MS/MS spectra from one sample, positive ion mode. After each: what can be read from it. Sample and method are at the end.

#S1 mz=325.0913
'62.060' '5.9'
'67.054' '5.3' C5H7+
'98.973' '5.1'
'105.074' '6.1'
'117.033' '20.6' C8H5O+
'118.041' '5.4'
'119.049' '8.2' C8H7O+
'127.040' '6.6' C6H7O3+
'133.027' '4.9'
'135.044' '28.2' C8H7O2+
'145.029' '18.2' C9H5O2+
'145.083' '5.7'
'147.044' '5.1' C9H7O2+
'155.064' '5.7'
'157.055' '5.3'
'163.039' '100.0' C9H7O3+
'164.044' '11.6'
'166.993' '4.9'
'167.973' '5.3'
'169.016' '4.9'
'189.069' '5.0'
'189.916' '5.1'
'221.025' '6.3'
'229.087' '5.5' C14H13O3+
'233.009' '5.8'
'234.100' '7.2'
'267.004' '5.1'
'269.074' '5.3'
'285.161' '9.0'
'298.030' '5.7'
'298.177' '5.3'
'303.175' '8.1'
'304.186' '5.5'
'309.145' '9.6'
'321.185' '8.5'
'323.144' '6.1'
What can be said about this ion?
Likely formula C15H16O8 ([M+H]+, ion C15H17O8+). It comes off at 10.9 min.

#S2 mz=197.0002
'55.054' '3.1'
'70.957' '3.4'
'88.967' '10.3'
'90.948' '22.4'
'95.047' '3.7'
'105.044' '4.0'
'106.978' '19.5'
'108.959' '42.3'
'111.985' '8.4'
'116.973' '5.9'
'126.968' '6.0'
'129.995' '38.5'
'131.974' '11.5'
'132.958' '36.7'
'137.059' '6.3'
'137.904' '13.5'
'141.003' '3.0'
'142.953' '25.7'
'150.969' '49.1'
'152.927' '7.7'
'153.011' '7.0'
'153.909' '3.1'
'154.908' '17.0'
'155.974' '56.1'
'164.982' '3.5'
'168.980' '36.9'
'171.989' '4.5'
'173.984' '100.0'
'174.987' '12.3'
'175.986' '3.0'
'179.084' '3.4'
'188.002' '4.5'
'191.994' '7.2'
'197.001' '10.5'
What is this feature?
Reads as inorganic or metal-containing ion. It comes off at 10.9 min.

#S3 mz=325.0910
'57.070' '5.5' C4H9+
'81.068' '4.7'
'89.039' '9.5' C7H5+
'91.053' '6.0'
'97.030' '4.6'
'108.960' '4.5'
'109.065' '4.6' C7H9O+
'117.033' '13.3' C8H5O+
'119.048' '14.2'
'127.039' '6.4' C6H7O3+
'135.043' '12.0' C8H7O2+
'137.104' '4.9'
'139.110' '5.2'
'139.149' '4.7'
'145.027' '7.4'
'147.042' '12.8'
'147.114' '5.0'
'152.066' '5.1'
'163.040' '100.0' C9H7O3+
'164.040' '7.5'
'168.918' '4.3'
'169.073' '4.9'
'171.045' '6.1' C11H7O2+
'181.050' '12.7' C9H9O4+
'183.061' '5.9'
'184.989' '5.1'
'201.089' '8.8'
'238.057' '5.2'
'255.133' '4.7'
'267.101' '6.5'
'279.101' '5.0'
'283.986' '4.7'
'293.210' '5.1'
'304.185' '7.2'
'306.117' '5.1'
'321.184' '13.2'
Best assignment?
Likely formula C15H16O8 ([M+H]+, ion C15H17O8+). It comes off at 10.9 min.

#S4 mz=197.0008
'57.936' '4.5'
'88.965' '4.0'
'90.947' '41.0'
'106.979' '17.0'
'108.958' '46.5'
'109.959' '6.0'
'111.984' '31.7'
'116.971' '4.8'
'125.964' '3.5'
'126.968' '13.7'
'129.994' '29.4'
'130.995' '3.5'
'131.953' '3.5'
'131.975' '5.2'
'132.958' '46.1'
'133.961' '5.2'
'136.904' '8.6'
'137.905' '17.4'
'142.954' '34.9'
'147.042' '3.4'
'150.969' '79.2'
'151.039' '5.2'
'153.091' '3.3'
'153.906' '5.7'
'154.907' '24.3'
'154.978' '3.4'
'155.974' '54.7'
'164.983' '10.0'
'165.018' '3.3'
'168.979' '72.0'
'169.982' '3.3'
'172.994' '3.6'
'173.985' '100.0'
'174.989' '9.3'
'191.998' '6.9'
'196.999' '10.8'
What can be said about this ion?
Reads as inorganic or metal-containing ion. It comes off at 10.9 min.

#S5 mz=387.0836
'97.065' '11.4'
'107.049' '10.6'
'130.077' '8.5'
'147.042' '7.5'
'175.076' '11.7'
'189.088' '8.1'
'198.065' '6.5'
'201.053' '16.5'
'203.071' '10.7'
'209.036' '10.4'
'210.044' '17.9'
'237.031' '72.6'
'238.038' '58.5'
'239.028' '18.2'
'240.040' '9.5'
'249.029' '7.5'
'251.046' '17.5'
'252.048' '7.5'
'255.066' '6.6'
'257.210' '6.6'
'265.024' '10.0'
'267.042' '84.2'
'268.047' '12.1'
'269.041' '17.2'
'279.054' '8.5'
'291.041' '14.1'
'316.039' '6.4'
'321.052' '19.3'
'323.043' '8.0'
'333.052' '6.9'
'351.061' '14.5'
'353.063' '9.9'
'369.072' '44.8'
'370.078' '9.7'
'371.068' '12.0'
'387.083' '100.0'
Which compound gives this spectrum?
Small ions: 107.049 C7H7O+, 97.065 C6H9O+. It comes off at 10.9 min.

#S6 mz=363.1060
'89.039' '3.8'
'91.054' '3.5'
'117.034' '8.6' C8H5O+
'119.049' '3.6'
'135.044' '20.0' C8H7O2+
'145.028' '8.9' C9H5O2+
'163.039' '100.0' C9H7O3+
'164.042' '10.4'
'165.054' '4.3' C9H9O3+
'183.065' '8.4' C9H11O4+
What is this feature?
Likely formula C18H18O8 ([M+H]+, ion C18H19O8+). Class: Cinnamic acids and derivatives. It comes off at 11.0 min.

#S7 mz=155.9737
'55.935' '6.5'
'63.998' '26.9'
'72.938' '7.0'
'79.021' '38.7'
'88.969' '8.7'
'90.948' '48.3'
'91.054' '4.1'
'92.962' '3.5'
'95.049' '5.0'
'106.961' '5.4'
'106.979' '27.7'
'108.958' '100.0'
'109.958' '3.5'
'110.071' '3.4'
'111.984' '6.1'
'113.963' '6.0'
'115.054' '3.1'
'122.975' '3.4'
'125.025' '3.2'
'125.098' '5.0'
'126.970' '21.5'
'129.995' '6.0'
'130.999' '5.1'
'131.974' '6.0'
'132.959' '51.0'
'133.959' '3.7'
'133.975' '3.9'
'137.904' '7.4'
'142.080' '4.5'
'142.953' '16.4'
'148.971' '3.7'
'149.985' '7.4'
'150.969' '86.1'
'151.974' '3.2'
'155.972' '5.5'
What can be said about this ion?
Reads as inorganic or metal-containing ion. It comes off at 11.1 min.

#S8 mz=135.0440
'51.026' '6.2'
'63.024' '14.1'
'65.038' '10.3' C5H5+
'77.039' '5.8' C6H5+
'78.047' '5.8'
'79.054' '12.5' C6H7+
'89.039' '100.0' C7H5+
'90.043' '7.4'
'90.947' '6.2'
'91.054' '16.7' C7H7+
'94.040' '4.9'
'95.050' '15.8'
'104.050' '5.8'
'105.030' '7.8'
'105.045' '8.3'
'107.050' '29.0' C7H7O+
'107.086' '15.8'
'108.051' '10.5'
'117.033' '55.6' C8H5O+
'118.035' '8.5'
'135.045' '66.7' C8H7O2+ precursor
Identity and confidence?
Likely formula C8H6O2 ([M+H]+, ion C8H7O2+). It comes off at 11.1 min.

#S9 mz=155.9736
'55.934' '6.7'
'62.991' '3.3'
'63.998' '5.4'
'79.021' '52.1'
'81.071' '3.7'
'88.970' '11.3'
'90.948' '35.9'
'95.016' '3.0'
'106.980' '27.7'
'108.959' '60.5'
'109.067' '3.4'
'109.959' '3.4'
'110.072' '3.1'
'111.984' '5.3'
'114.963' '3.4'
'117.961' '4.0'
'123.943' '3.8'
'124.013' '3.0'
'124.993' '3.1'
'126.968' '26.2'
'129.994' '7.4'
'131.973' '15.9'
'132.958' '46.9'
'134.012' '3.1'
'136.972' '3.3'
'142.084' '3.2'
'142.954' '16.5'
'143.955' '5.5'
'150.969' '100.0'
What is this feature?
Reads as inorganic or metal-containing ion. It comes off at 11.1 min.

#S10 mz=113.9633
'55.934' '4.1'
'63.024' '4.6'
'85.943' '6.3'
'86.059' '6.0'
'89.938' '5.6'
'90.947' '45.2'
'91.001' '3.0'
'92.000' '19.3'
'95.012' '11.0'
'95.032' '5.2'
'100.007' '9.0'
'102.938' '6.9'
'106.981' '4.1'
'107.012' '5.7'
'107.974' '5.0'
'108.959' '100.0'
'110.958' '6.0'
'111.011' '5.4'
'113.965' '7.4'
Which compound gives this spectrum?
Reads as inorganic or metal-containing ion. It comes off at 11.1 min.

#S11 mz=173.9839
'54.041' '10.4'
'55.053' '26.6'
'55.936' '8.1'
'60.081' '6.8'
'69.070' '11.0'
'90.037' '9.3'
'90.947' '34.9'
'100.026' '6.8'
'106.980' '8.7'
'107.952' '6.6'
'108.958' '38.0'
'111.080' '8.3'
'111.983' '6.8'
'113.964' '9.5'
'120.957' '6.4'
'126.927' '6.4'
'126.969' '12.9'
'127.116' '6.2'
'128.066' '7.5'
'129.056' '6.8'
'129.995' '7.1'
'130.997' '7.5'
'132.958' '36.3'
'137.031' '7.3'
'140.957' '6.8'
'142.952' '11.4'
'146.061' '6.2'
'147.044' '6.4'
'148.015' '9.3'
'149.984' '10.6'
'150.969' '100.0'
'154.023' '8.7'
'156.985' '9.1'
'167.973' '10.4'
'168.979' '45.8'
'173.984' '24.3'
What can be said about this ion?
Reads as inorganic or metal-containing ion. It comes off at 11.1 min.

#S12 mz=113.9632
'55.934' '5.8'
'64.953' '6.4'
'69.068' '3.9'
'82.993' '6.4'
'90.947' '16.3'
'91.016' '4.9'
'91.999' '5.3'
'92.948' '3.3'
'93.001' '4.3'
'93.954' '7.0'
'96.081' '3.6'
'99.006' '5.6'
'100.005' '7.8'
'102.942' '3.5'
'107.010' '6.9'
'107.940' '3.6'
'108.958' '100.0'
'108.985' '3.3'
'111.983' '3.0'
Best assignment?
Reads as inorganic or metal-containing ion. It comes off at 11.1 min.

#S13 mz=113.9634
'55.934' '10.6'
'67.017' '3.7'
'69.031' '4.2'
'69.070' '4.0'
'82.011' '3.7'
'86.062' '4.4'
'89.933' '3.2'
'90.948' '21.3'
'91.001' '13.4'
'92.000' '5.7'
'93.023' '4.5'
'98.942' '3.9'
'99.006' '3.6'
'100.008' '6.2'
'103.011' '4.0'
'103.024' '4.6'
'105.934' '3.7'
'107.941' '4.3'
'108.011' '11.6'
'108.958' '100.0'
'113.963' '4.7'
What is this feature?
Reads as inorganic or metal-containing ion. It comes off at 11.1 min.

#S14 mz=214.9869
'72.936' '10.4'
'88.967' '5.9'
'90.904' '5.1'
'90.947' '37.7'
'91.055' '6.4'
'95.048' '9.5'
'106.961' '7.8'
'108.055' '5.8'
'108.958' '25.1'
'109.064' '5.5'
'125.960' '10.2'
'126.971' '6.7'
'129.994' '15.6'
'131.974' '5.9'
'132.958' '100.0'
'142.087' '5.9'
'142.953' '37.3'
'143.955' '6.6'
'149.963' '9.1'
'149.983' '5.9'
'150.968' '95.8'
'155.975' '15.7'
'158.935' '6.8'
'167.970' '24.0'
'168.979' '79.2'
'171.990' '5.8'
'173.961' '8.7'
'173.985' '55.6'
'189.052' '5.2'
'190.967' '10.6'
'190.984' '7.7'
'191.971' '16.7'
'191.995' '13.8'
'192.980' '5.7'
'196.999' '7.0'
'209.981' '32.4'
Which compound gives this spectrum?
Reads as inorganic or metal-containing ion. It comes off at 11.2 min.

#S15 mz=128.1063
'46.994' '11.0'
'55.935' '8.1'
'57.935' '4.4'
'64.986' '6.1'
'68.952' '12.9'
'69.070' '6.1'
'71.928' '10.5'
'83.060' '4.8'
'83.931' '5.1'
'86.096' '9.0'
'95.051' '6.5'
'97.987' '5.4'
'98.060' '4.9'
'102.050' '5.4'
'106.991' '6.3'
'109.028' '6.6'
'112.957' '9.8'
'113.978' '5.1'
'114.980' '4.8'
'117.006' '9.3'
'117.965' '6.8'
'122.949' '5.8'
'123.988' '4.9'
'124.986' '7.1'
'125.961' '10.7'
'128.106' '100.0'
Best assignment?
Tentative composition C7H14NO+. It comes off at 11.2 min.

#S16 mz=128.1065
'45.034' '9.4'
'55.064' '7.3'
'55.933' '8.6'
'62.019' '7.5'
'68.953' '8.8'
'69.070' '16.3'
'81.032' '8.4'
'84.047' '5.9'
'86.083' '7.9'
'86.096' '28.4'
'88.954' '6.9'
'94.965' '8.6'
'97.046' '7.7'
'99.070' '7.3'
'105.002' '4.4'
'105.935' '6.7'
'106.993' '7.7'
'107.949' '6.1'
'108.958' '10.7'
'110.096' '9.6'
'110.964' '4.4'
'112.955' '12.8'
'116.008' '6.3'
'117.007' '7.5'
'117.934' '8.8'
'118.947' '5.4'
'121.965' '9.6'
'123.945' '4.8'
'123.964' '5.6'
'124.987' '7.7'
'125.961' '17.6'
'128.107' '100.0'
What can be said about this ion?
Composition C7H14NO+; not identified further. It comes off at 11.2 min.

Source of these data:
Species: Stereospermum acuminatissimum
Study design: Dereplication of iridoid-type compounds in an extract of Stereospermum acuminatissimum using GNPS molecular networking.
Title: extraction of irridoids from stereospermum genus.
